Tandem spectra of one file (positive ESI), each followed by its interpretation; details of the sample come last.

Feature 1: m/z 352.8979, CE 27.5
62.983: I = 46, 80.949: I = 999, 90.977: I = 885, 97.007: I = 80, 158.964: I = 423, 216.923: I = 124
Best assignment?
Reads as inorganic or metal-containing ion. Retention 15.0 min.

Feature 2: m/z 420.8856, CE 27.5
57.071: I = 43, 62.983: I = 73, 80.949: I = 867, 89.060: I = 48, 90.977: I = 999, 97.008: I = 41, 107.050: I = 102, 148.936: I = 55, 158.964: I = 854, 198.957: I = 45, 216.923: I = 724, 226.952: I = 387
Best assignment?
Reads as inorganic or metal-containing ion. Retention 15.0 min.

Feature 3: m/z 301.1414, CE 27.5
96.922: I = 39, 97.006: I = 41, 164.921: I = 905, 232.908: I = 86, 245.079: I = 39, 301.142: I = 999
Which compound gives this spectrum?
The ion is C16H22NaO4+. Another ion of the same compound would help confirm this. Retention 15.0 min.

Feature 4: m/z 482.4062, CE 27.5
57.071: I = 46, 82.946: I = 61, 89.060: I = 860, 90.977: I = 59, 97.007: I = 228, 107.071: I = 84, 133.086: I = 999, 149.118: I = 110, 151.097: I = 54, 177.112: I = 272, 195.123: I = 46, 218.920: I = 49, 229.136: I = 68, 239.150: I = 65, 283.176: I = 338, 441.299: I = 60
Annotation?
Ion C25H56NO7+, likely [M+NH4]+ of C25H52O7; structure open. Class: Organooxygen compounds. Retention 14.9 min.
Structure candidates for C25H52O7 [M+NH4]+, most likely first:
- CCCCCCCCCCCCCOCCOCCOCCOCCOCCOCCO 27%
- CCCCCCCCCCCC(C)OCCOCCOCCOCCOCCOCCO (in silico) 8%
- something else 65%
Fragment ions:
- m/z 57.071 C4H9+
- m/z 107.071 C4H11O3+
- m/z 149.118 C7H17O3+
- m/z 151.097 C6H15O4+
- m/z 195.123 C8H19O5+
- m/z 239.150 C10H23O6+
- m/z 283.176 C12H27O7+

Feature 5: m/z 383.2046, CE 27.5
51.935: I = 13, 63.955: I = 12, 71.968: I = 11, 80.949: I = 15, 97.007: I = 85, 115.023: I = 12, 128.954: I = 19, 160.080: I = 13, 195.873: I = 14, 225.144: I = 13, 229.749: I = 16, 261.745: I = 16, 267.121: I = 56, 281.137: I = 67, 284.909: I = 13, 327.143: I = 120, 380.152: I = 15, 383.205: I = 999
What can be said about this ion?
The ion is C18H32NaO7+. This scan alone may not settle the call. Retention 15.0 min.

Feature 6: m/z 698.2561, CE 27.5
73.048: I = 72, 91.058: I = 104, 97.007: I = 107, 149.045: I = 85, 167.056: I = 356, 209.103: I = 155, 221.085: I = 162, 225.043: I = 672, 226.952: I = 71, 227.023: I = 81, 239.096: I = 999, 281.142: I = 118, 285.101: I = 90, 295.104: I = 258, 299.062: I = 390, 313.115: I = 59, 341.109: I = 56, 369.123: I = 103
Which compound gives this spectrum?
Reads as siloxane background ion. Retention 15.0 min.

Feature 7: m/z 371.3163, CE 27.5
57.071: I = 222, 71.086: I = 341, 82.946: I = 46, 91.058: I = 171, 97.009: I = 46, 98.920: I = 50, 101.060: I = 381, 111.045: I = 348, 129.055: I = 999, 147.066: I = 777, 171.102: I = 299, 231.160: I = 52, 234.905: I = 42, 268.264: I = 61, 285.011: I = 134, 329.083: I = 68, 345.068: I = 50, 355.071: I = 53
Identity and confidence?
Likely Di(2-ethylhexyl) adipate, CCCCC(CC)COC(=O)CCCCC(=O)OCC(CC)CCCC (C22H42O4, [M+H]+). Class: Fatty Acyls. Retention 14.9 min.
Structure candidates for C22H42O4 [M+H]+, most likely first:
- Di(2-ethylhexyl) adipate, CCCCC(CC)COC(=O)CCCCC(=O)OCC(CC)CCCC 86%
- something else 14%
Fragment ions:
- m/z 57.071 C4H9+
- m/z 71.086 C5H11+
- m/z 101.060 C5H9O2+
- m/z 111.045 C6H7O2+
- m/z 129.055 C6H9O3+
- m/z 147.066 C6H11O4+
- m/z 171.102 C9H15O3+
- m/z 231.160 C12H23O4+

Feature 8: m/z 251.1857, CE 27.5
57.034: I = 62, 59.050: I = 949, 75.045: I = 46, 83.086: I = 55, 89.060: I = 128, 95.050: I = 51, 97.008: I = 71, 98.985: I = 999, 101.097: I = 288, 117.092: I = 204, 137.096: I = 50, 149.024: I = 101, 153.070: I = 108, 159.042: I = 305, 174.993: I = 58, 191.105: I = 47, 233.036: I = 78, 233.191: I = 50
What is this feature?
Ion C12H27O5+, likely [M+H]+ of C12H26O5; structure open. Class: Organooxygen compounds. The spectrum may be mixed. Retention 15.1 min.
Structure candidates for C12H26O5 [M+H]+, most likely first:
- Tetrapropylene glycol, CC(O)COC(C)COC(C)COC(C)CO 31%
- 1-[2-[2-(2-hydroxypropoxy)propoxy]propoxy]propan-2-ol, CC(O)COCC(C)OCC(C)OCC(C)O 6%
- 3-[3-[3-(3-hydroxypropoxy)propoxy]propoxy]propan-1-ol, OCCCOCCCOCCCOCCCO 5%
- CC(O)COC(C)COCC(C)OCC(C)O 3%
- something else 55%
Fragment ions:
- m/z 57.034 C3H5O+
- m/z 59.050 C3H7O+
- m/z 75.045 C3H7O2+
- m/z 83.086 C6H11+
- m/z 89.060 C4H9O2+
- m/z 95.050 C6H7O+
- m/z 101.097 C6H13O+
- m/z 117.092 C6H13O2+
- m/z 137.096 C9H13O+

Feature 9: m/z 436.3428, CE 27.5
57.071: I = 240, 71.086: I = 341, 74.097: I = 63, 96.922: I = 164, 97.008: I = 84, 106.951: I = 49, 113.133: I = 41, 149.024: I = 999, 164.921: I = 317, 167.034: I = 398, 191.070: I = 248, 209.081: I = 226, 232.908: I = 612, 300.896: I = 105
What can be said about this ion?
[M+NH4]+ of C26H42O4; a weak lead is Diisononyl phthalate, CC(C)CCCCCCOC(=O)c1ccccc1C(=O)OCCCCCCC(C)C or something close to it. Class: Benzene and substituted derivatives. Retention 15.0 min.
Structure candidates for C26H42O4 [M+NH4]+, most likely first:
- Diisononyl phthalate, CC(C)CCCCCCOC(=O)c1ccccc1C(=O)OCCCCCCC(C)C 27%
- 3-O-pentadecyl 1-O-propyl benzene-1,3-dicarboxylate, CCCCCCCCCCCCCCCOC(=O)c1cccc(C(=O)OCCC)c1 3%
- Dinonyl phthalate, CCCCCCCCCOC(=O)c1ccccc1C(=O)OCCCCCCCCC 3%
- Octyl decyl phthalate, CCCCCCCCCCOC(=O)c1ccccc1C(=O)OCCCCCCCC 3%
- something else 64%
Fragment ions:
- m/z 57.071 C4H9+
- m/z 71.086 C5H11+
- m/z 113.133 C8H17+
- m/z 149.024 C8H5O3+
- m/z 167.034 C8H7O4+
- m/z 191.070 C11H11O3+
- m/z 209.081 C11H13O4+

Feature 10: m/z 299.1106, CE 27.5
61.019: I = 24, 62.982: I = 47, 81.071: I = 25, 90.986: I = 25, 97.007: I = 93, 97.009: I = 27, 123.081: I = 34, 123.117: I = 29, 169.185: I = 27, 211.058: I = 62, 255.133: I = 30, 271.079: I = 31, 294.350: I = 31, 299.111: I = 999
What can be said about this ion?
The ion is C12H20NaO7+. This scan alone may not settle the call. Retention 15.0 min.

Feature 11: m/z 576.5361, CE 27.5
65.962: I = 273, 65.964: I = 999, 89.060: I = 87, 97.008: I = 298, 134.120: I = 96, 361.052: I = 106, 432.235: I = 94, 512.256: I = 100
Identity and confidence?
Tentative composition C37H70NO3+. This scan alone may not settle the call. Much of the strong signal is not assigned to this ion. Retention 15.0 min.

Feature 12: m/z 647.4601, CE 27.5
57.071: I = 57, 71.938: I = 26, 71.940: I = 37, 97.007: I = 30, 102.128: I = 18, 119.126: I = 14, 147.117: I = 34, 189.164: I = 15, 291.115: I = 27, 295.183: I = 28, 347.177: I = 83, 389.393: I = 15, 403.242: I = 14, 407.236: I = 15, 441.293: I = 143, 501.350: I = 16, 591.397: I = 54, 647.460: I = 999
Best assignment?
[M+H]+ of C42H63O3P; best candidate, uncertain: Irgafos 168, CC(C)(C)c1ccc(OP(Oc2ccc(C(C)(C)C)cc2C(C)(C)C)Oc2ccc(C(C)(C)C)cc2C(C)(C)C)c(C(C)(C)C)c1. Class: Benzene and substituted derivatives. Retention 15.1 min.
Structure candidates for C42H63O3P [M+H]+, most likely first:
- Irgafos 168, CC(C)(C)c1ccc(OP(Oc2ccc(C(C)(C)C)cc2C(C)(C)C)Oc2ccc(C(C)(C)C)cc2C(C)(C)C)c(C(C)(C)C)c1 59%
- tris(3,5-ditert-butylphenyl) phosphite, CC(C)(C)c1cc(OP(Oc2cc(C(C)(C)C)cc(C(C)(C)C)c2)Oc2cc(C(C)(C)C)cc(C(C)(C)C)c2)cc(C(C)(C)C)c1 7%
- something else 34%
Fragment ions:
- m/z 57.071 C4H9+
- m/z 147.117 C11H15+
- m/z 189.164 C14H21+
- m/z 291.115 C16H20O3P+
- m/z 347.177 C20H28O3P+
- m/z 403.242 C24H36O3P+
- m/z 501.350 C31H50O3P+
- m/z 591.397 C38H56O3P+
- m/z 647.460 C42H64O3P+ (precursor)

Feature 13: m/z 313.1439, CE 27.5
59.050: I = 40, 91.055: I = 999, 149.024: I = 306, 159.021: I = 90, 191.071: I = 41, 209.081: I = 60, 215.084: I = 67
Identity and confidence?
[M+H]+ of C19H20O4; probably Benzyl butyl phthalate, CCCCOC(=O)c1ccccc1C(=O)OCc1ccccc1 or a near isomer. Class: Benzene and substituted derivatives. Retention 15.0 min.
Structure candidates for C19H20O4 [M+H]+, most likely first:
- Benzyl butyl phthalate, CCCCOC(=O)c1ccccc1C(=O)OCc1ccccc1 83%
- something else 17%
Fragment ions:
- m/z 59.050 C3H7O+
- m/z 91.055 C7H7+
- m/z 149.024 C8H5O3+
- m/z 191.071 C11H11O3+
- m/z 209.081 C11H13O4+

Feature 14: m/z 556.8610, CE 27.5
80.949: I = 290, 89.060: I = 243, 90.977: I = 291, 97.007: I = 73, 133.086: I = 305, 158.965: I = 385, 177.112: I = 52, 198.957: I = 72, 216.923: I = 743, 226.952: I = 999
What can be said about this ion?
Reads as inorganic or metal-containing ion. Retention 15.0 min.

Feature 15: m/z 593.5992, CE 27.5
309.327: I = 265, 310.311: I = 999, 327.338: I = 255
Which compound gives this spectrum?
[M+H]+ of C38H76N2O2; probably CCCCCCCCCCCCCCCCCC(=O)NCCNC(=O)CCCCCCCCCCCCCCCCC or a near isomer. Class: Fatty Acyls. Retention 15.0 min.
Structure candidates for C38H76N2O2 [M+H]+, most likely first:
- CCCCCCCCCCCCCCCCCC(=O)NCCNC(=O)CCCCCCCCCCCCCCCCC 75%
- something else 25%
Fragment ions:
- m/z 309.327 C20H41N2+
- m/z 310.311 C20H40NO+
- m/z 327.338 C20H43N2O+

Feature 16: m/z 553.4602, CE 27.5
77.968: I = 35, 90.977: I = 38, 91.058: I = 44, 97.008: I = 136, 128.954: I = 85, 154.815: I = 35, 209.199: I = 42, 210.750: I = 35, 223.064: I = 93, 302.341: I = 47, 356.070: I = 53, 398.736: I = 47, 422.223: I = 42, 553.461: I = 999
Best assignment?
The ion is C35H62NaO3+. Another ion of the same compound would help confirm this. Retention 15.0 min.

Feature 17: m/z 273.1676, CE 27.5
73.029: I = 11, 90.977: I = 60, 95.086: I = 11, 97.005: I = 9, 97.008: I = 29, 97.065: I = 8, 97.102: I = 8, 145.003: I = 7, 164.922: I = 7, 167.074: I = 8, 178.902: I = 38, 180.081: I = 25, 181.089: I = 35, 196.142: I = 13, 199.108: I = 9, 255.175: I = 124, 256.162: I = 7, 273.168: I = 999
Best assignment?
The ion is C12H26NaO5+. Another ion of the same compound would help confirm this. Retention 15.0 min.

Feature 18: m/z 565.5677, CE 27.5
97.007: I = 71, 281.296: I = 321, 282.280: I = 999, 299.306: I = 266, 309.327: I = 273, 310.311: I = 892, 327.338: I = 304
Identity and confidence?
[M+H]+ of C36H72N2O2; probably N-[2-(hexadecanoylamino)ethyl]octadecanamide, CCCCCCCCCCCCCCCCCC(=O)NCCNC(=O)CCCCCCCCCCCCCCC or a near isomer. Class: Fatty Acyls. Retention 15.0 min.
Structure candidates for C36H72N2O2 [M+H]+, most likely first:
- N-[2-(hexadecanoylamino)ethyl]octadecanamide, CCCCCCCCCCCCCCCCCC(=O)NCCNC(=O)CCCCCCCCCCCCCCC 73%
- something else 27%
Fragment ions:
- m/z 281.296 C18H37N2+
- m/z 282.280 C18H36NO+
- m/z 299.306 C18H39N2O+
- m/z 309.327 C20H41N2+
- m/z 310.311 C20H40NO+
- m/z 327.338 C20H43N2O+

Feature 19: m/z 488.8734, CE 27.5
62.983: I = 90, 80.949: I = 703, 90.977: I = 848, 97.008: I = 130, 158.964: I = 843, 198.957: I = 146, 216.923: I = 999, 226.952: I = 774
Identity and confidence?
Reads as inorganic or metal-containing ion. Retention 14.9 min.

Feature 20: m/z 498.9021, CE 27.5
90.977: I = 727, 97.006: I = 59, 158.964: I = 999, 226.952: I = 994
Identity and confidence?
Probably not a sample metabolite as such: salt cluster ion, C7H3O10F6Na6+. Retention 15.0 min.

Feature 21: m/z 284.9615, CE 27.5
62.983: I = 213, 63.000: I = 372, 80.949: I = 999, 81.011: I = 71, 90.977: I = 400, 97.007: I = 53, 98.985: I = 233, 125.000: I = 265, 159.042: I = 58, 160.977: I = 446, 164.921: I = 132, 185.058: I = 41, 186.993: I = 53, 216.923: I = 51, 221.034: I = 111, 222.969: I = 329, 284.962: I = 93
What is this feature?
C6H12Cl3O4P, seen as [M+H]+; assigned to Tris(2-chloroethyl) phosphate, O=P(OCCCl)(OCCCl)OCCCl. Much of the strong signal is not assigned to this ion. The spectrum may be mixed. Retention 15.0 min.

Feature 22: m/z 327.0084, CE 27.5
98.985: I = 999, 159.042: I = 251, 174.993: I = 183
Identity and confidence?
Tentative composition C9H19Cl3O4P+. Retention 15.0 min.

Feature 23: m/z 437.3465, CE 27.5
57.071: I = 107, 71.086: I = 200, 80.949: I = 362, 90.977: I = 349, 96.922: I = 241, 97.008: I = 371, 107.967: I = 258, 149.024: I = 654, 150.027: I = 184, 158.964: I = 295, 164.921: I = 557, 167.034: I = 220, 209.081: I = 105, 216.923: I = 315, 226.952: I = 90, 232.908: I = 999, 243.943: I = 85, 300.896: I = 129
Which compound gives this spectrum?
The ion is C26H46NO4+. What was isolated is the M+1 isotope of that ion. Retention 15.1 min.

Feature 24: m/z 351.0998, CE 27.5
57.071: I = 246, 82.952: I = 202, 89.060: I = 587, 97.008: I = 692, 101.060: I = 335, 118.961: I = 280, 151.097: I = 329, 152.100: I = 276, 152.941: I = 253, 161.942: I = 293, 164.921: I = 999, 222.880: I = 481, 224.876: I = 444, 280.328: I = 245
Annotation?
The ion is C19H20KO4+. Another ion of the same compound would help confirm this. Retention 15.1 min.

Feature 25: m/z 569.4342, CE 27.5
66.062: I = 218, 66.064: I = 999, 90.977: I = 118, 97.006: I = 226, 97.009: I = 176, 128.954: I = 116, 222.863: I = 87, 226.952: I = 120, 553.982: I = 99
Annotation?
The ion is C35H62KO3+. Another ion of the same compound would help confirm this. Much of the strong signal is not assigned to this ion. Retention 15.0 min.

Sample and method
Organism or sample type: Homo sapiens
Mass spectrometer: Thermo Q Exactive Orbitrap
Method: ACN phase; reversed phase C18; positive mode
Extract: ACN phase
Strain: TERT-hWA
Time: day 19
Material: Adipocyte spheroids
Treatment: adipogenic differentiation cocktail
Title: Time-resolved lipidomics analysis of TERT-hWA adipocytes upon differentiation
